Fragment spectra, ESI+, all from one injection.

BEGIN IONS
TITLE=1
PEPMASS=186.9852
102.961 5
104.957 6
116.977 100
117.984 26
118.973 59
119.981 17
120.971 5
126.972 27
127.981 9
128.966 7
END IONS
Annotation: Likely inorganic or metal-containing ion. (p = 0.80). Observed at 12.4 min.

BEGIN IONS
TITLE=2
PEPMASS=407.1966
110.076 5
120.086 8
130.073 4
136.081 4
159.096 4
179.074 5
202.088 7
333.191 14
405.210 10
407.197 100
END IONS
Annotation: Tentative composition C22H28N2NaO4+. This ion alone may not settle the call. Observed at 3.8 min.

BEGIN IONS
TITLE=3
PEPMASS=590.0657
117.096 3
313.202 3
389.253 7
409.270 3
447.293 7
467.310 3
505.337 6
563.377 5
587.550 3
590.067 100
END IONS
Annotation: Likely inorganic or metal-containing ion. A better scan would help confirm this. (p = 0.78). Observed at 10.1 min.

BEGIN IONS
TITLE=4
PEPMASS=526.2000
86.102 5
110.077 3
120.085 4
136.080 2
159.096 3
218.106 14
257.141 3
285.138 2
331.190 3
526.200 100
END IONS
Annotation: No confident formula. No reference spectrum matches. Observed at 3.8 min.

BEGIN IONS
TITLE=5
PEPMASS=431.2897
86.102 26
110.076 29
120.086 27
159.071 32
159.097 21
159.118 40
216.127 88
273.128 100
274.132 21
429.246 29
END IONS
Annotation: By mass alone: 159.118 C12H15+. No confident formula. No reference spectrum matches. Observed at 3.7 min.

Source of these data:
Organism or sample type: Mus musculus
Acquired on: impact
Preparation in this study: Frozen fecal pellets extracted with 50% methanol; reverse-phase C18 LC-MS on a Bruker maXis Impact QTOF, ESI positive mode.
Treatment: uninfected control
Time: day 21 post-infection
Material: feces
Infection phase: post
Health: healthy
Latitude and longitude as deposited: 32.84 N, 117.26 W
Method: LC-MS C18 positive ESI, maXis Impact
Extract: 50% methanol
MassIVE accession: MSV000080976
